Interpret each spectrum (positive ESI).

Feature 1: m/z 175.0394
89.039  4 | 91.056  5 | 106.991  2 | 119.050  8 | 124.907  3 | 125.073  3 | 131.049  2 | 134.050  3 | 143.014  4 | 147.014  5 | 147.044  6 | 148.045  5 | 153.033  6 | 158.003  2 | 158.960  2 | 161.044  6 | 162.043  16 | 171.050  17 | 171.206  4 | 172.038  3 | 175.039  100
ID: Ion C10H7O3+, likely [M+H]+ of C10H6O3; structure open. RT = 288 s

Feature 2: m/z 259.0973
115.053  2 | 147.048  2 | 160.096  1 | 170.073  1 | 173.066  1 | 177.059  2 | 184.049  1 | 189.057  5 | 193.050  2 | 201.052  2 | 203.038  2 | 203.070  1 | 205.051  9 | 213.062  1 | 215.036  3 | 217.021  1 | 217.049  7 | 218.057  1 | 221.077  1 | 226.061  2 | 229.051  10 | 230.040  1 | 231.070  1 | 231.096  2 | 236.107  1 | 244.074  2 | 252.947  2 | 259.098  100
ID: Ion C15H15O4+, likely [M+H]+ of C15H14O4; structure open. Estimated probability 0.83. RT = 288 s.
Peak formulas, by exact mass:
- 115.053 C9H7+
- 193.050 C10H9O4+
- 203.070 C12H11O3+
- 205.051 C11H9O4+
- 215.036 C12H7O4+
- 217.049 C12H9O4+
- 229.051 C13H9O4+
- 259.098 precursor
Structure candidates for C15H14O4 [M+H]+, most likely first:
- Ptaeroxylin, CC1=CCc2c(cc3oc(C)cc(=O)c3c2O)OC1, p=31%
- CC1=CCc2c(cc(O)c3c(=O)cc(C)oc23)OC1, p=6%
- something else, p=63%

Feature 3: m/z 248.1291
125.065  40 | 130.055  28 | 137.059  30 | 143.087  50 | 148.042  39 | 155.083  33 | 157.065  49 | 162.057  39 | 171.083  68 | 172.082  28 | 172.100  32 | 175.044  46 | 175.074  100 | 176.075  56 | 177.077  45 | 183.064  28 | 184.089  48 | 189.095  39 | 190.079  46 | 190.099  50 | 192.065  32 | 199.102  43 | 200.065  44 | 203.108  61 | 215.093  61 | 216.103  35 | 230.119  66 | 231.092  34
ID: Mass differences fit H2O to 230.119, CH4O to 216.103, CH3NO to 203.108, C3H9NO2 to 157.065. Formula candidates: C14H18NO3+ 0.92. Top candidate: [M+H]+ of C14H17NO3. If C14H18NO3+: peaks explained: 230.119 C14H16NO2+, 216.103 C13H14NO2+, 203.108 C13H15O2+, 192.065 C10H10NO3+, 175.074 C11H11O2+, 171.083 C12H11O+, 162.057 C9H8NO2+, 157.065 C11H9O+, 143.087 C11H11+, 137.059 C8H9O2+. RT = 289 s

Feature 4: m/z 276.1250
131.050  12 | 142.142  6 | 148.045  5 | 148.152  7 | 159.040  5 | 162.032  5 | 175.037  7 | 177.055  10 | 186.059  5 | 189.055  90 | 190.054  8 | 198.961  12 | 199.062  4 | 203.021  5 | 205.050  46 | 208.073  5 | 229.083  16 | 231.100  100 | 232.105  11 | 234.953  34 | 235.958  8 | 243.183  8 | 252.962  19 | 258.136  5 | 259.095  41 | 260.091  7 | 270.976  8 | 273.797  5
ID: [M+NH4]+ of C15H14O4; a weak lead is 2-(7-methoxy-2-oxochromen-8-yl)-3-methylbut-2-enal, COc1ccc2ccc(=O)oc2c1C(C=O)=C(C)C or something close to it. Likely class: Coumarins and derivatives. Estimated probability 0.58. RT = 294 s.
Peak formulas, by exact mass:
- 131.050 C9H7O+
- 177.055 C10H9O3+
- 189.055 C11H9O3+
- 205.050 C11H9O4+
- 231.100 C14H15O3+
- 260.091 C14H14NO4+
Structure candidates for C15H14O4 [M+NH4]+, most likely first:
- 2-(7-methoxy-2-oxochromen-8-yl)-3-methylbut-2-enal, COc1ccc2ccc(=O)oc2c1C(C=O)=C(C)C, p=43%
- something else, p=57%

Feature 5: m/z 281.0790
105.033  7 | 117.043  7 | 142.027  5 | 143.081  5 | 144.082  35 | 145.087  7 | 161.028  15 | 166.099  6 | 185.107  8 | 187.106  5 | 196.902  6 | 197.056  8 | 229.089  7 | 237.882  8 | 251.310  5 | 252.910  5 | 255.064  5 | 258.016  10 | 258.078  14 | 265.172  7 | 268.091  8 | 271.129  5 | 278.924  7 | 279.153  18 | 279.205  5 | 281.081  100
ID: Composition C15H14NaO4+; not identified further. This ion alone may not settle the call. RT = 295 s

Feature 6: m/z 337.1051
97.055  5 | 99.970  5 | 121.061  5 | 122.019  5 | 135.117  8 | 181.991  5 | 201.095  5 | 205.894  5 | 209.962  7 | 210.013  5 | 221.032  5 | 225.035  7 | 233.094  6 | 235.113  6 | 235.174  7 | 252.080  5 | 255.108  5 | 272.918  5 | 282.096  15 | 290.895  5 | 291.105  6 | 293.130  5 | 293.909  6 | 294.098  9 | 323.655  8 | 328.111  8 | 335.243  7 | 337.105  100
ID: Composition C18H18NaO5+; not identified further. This ion alone may not settle the call. RT = 296 s

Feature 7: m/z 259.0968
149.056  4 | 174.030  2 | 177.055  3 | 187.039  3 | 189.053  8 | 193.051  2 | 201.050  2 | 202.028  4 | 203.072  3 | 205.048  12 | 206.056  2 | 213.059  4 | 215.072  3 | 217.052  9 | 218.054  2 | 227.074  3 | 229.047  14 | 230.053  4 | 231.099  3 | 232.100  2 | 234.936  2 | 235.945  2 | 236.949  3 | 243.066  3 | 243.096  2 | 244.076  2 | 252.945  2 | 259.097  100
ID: Composition C15H15O4+; not identified further. This scan alone may not settle the call. RT = 297 s

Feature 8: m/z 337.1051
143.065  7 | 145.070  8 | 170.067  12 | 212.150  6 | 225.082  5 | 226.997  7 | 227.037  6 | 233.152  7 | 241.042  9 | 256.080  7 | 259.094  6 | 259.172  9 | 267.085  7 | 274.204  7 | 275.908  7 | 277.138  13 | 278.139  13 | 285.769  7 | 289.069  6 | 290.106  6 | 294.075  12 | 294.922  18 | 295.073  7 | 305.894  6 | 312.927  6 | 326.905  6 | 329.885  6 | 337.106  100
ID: Composition C18H18NaO5+; not identified further. This ion alone may not settle the call. RT = 299 s

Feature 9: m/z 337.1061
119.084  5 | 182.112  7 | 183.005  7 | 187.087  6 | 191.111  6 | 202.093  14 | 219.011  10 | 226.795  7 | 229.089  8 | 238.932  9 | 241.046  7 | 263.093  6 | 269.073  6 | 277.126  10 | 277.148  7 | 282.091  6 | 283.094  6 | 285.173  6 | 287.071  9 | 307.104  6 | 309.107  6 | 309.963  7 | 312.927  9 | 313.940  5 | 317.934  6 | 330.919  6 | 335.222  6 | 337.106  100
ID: Ion formula probably C18H18NaO5+. This ion alone may not settle the call. RT = 300 s

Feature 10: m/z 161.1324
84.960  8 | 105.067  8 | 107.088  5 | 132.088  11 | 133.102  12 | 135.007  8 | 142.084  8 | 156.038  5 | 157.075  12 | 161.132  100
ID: Ion formula probably C12H17+. RT = 300 s

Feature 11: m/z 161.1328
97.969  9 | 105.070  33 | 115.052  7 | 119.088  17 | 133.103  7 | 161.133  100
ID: Composition C12H17+; not identified further. This scan alone may not settle the call. RT = 301 s

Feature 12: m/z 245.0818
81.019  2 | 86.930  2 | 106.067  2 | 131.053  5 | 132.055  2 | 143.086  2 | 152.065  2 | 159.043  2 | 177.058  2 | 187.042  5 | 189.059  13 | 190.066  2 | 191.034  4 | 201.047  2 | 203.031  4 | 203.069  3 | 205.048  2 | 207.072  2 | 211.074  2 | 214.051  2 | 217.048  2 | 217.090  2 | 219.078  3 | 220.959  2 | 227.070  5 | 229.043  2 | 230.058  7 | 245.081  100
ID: Ion formula probably C14H13O4+. RT = 302 s

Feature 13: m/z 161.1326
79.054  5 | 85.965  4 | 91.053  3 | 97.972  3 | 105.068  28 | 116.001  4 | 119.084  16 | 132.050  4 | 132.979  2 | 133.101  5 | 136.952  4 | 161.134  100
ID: Composition C12H17+; not identified further. This scan alone may not settle the call. RT = 302 s

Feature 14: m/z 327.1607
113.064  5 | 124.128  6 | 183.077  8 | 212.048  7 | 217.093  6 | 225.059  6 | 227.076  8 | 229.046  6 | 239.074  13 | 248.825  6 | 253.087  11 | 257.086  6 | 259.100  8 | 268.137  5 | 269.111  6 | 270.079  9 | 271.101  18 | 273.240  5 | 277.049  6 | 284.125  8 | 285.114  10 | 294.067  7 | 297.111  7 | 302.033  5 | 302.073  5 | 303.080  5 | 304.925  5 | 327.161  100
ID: Composition C20H23O4+; not identified further. This scan alone may not settle the call. RT = 303 s

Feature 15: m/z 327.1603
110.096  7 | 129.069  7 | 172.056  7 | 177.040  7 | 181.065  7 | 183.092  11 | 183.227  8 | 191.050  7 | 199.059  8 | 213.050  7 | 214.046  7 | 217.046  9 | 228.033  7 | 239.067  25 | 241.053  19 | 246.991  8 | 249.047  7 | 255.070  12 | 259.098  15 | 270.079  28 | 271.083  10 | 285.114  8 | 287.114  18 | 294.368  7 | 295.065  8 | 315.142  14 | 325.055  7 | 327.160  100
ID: Composition C20H23O4+; not identified further. This scan alone may not settle the call. Much of the strong signal is not assigned to this ion. RT = 304 s

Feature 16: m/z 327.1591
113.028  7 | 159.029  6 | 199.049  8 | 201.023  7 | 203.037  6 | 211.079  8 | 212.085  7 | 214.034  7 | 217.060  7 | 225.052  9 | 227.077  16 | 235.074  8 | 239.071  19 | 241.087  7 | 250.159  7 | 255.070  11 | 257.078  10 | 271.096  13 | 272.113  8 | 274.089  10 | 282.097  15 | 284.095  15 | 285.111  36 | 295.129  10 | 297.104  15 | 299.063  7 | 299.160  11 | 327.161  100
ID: Ion formula probably C20H23O4+. RT = 305 s

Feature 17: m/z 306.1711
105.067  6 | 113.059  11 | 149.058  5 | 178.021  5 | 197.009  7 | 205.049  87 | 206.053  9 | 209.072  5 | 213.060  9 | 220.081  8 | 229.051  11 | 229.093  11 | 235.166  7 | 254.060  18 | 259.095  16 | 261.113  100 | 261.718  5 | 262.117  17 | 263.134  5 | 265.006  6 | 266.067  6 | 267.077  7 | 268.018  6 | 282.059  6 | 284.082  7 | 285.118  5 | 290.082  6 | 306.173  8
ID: Ion formula probably C17H24NO4+. This scan alone may not settle the call. Estimated probability 0.82. RT = 306 s.
Peak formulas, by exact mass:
- 113.059 C6H9O2+
- 205.049 C11H9O4+
- 261.113 C15H17O4+
- 306.173 precursor

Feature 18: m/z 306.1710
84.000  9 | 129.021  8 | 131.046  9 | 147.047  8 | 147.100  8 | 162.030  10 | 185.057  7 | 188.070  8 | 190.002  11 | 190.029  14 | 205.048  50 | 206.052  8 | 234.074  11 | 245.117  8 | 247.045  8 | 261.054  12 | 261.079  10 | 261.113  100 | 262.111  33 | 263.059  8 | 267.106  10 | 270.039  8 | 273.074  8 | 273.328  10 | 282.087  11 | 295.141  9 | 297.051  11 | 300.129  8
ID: Ion formula probably C17H24NO4+. This scan alone may not settle the call. RT = 307 s

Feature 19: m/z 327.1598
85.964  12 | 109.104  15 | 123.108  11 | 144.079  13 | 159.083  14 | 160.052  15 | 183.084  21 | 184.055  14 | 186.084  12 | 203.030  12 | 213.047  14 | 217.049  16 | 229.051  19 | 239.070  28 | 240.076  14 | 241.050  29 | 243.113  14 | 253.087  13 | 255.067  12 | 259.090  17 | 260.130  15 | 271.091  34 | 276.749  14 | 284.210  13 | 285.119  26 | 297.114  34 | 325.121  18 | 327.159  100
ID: Ion C20H23O4+, likely [M+H]+ of C20H22O4; structure open. Much of the strong signal is not assigned to this ion. RT = 309 s

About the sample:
Sample origin: Citrus sinensis
MS platform: maXis 4G
Study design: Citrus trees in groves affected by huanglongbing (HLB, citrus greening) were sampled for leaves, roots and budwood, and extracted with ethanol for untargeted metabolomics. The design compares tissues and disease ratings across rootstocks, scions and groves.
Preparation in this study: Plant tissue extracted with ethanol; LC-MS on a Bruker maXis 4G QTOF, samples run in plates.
This injection: strain: Parson Brown; hlb disease rating: 2.5; genotype: rootstock: Sour Orange; health: Survivor; material: Roots
Project: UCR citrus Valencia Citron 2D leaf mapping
